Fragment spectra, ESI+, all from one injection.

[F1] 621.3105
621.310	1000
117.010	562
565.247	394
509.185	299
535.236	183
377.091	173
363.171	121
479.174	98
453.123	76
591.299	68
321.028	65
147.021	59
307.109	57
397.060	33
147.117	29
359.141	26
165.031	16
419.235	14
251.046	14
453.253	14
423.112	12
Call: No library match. Ranked ion formulas (unconfirmed): C33H51O7P2+ (score 0.23, explains 100%). Mass differences fit CH2O to 591.299, C4H8 to 565.247. Small ions: 147.117 C11H15+. tR 31.9 min.

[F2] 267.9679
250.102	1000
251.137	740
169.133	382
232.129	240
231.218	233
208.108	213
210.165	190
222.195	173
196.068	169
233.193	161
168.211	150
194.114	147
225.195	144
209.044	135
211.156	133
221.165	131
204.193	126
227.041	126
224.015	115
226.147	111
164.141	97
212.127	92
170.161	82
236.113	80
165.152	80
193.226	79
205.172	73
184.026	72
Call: Likely inorganic or metal-containing ion. A better scan would help confirm this. Estimated probability 0.78. tR 33.0 min.

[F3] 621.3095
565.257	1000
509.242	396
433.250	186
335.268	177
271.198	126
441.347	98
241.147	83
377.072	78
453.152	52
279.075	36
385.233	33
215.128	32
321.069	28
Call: Ion formula C33H51O7P2+; adduct and structure open. A better scan would help confirm this. tR 33.0 min.

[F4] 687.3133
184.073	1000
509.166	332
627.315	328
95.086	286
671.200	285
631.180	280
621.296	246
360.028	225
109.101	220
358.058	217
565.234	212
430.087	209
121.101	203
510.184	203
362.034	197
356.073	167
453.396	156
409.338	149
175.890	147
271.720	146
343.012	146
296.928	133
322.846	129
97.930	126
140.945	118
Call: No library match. Formula: undetermined. Small ions: 121.101 C9H13+, 109.101 C8H13+, 95.086 C7H11+. tR 33.4 min.

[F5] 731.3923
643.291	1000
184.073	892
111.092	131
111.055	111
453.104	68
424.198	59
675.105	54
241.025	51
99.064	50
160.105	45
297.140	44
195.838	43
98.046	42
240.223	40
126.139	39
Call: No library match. Formula: undetermined. Small ions: 111.092 C6H11N2+, 111.055 C5H7N2O+. tR 33.6 min.

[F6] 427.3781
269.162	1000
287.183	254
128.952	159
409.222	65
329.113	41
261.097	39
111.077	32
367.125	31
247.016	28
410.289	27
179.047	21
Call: Ion formula C26H51O4+; adduct and structure open. A better scan would help confirm this. Much of the strong signal is not assigned to this ion. tR 34.4 min.

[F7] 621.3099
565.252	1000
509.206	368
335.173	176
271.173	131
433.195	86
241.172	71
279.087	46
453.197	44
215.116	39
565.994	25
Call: Ion formula C33H51O7P2+; adduct and structure open. A better scan would help confirm this. tR 34.4 min.

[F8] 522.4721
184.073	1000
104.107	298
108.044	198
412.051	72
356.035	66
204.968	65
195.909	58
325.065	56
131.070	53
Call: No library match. Formula: undetermined. Small ions: 108.044 C6H6NO+, 104.107 C5H14NO+. tR 35.1 min.

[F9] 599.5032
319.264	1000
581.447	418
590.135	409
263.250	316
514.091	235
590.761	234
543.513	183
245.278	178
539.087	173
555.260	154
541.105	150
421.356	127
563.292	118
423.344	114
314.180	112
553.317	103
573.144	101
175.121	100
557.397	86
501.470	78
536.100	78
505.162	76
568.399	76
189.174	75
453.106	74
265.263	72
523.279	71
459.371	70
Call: Best ion formula, uncertain: C39H67O4+. tR 36.1 min.

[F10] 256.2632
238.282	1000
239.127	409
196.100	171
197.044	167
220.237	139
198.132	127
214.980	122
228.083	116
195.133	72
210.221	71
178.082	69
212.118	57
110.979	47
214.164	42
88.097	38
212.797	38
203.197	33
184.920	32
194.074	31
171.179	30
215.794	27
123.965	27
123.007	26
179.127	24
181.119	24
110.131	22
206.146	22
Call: Ion formula C16H34NO+; adduct and structure open. Possibly formed in the source. Much of the strong signal is not assigned to this ion. tR 36.3 min.

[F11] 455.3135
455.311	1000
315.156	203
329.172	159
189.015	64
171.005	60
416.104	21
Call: Tentatively CC(C)CCCCCCCOC(=O)c1ccccc1C(=O)OCCCCCCC(C)C or a related isomer (C27H44O4, [M+Na]+). Likely class: Benzene and substituted derivatives. Estimated probability 0.51. tR 36.7 min.
Candidates for C27H44O4 [M+Na]+, with the chance of each: 2-O-decyl 1-O-nonyl benzene-1,2-dicarboxylate, CCCCCCCCCCOC(=O)c1ccccc1C(=O)OCCCCCCCCC: 0.30 | CC(C)CCCCCCCOC(=O)c1ccccc1C(=O)OCCCCCCC(C)C: 0.12 | 1-O-decyl 2-O-(7-methyloctyl) benzene-1,2-dicarboxylate, CCCCCCCCCCOC(=O)c1ccccc1C(=O)OCCCCCCC(C)C: 0.04 | 2-O-(8-methylnonyl) 1-O-nonyl benzene-1,2-dicarboxylate, CCCCCCCCCOC(=O)c1ccccc1C(=O)OCCCCCCCC(C)C: 0.03 | none of these: 0.51
Peaks: 189.015 = C8H6NaO4+ | 315.156 = C17H24NaO4+ | 329.172 = C18H26NaO4+ | 455.311 = C27H44NaO4+ (precursor)

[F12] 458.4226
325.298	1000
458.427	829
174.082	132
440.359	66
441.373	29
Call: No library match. Ranked ion formulas (unconfirmed): C27H56NO4+ (score 0.21, explains 59%). tR 37.2 min.

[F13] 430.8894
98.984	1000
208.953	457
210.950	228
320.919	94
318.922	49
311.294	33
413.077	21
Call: Likely inorganic or metal-containing ion. Estimated probability 0.80. tR 38.6 min.

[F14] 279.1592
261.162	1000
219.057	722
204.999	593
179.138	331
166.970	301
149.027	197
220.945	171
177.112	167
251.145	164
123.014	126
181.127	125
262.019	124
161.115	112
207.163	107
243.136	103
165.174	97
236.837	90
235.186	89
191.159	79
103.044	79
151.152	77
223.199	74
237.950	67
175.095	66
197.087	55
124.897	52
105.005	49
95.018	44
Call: Ion formula C16H23O4+; adduct and structure open. A better scan would help confirm this. Much of the strong signal is not assigned to this ion. tR 38.8 min.

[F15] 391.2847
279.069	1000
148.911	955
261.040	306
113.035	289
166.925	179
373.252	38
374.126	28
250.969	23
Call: Best ion formula, uncertain: C24H39O4+. A better scan would help confirm this. Much of the strong signal is not assigned to this ion. tR 39.1 min.

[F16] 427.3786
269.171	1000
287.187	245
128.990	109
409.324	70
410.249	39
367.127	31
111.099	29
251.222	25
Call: Ion formula C26H51O4+; adduct and structure open. A better scan would help confirm this. Much of the strong signal is not assigned to this ion. tR 39.1 min.

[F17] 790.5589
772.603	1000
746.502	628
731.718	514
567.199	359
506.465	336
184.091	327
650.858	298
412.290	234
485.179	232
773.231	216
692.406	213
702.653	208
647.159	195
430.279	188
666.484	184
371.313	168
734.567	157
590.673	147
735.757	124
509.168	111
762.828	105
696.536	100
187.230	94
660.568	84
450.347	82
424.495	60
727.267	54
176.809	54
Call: Best ion formula, uncertain: C42H81NO10P+. A better scan would help confirm this. tR 40.5 min.

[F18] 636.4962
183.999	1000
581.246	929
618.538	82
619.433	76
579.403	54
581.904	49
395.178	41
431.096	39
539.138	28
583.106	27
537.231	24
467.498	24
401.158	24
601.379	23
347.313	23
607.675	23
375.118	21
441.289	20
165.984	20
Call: Best ion formula, uncertain: C34H71NO7P+. A better scan would help confirm this. tR 40.7 min.

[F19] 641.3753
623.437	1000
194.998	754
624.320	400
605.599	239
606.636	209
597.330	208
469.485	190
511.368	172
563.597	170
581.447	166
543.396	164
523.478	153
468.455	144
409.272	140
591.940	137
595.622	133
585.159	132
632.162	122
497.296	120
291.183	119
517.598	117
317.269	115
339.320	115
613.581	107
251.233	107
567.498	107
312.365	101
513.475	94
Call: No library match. Formula: undetermined. Mass differences fit H3PO4 to 543.396, C12H20O10 to 317.269. tR 41.2 min.

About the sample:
Organism: Homo sapiens
Mass spectrometer: LTQ Orbitrap Velos
Sample: extract: MPLEx chloroform/methanol, organic phase (lipids); material: cultured lung cells, lipid extract; strain: Calu-3; treatment: pandemic H1N1 influenza virus (Cal04); time: 7 h; method: lipidomics LC-MS/MS, positive mode, C18 column, LTQ Orbitrap Velos
Study: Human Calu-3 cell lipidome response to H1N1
